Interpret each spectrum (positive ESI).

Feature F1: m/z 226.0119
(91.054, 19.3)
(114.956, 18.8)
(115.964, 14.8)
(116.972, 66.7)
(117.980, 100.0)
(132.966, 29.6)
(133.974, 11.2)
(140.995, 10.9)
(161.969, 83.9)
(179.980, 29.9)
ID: Reads as inorganic or metal-containing ion. Confidence 0.80. Observed at 6.3 min.

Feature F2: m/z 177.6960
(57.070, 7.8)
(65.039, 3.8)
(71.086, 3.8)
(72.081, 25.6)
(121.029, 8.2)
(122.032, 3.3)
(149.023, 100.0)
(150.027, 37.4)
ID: Formula: undetermined. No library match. Observed at 6.3 min.

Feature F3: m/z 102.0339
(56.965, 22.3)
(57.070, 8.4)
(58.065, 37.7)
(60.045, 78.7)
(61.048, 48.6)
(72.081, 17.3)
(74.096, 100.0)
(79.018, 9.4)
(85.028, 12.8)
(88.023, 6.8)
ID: Formula: undetermined. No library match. Observed at 6.2 min.

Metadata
Acquired on: Q Exactive
Study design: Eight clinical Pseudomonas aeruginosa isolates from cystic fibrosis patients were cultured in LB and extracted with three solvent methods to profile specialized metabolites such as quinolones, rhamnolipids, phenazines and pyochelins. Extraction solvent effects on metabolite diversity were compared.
Run type: blank
Dataset: P aeruginosa specialized metabolome
Repository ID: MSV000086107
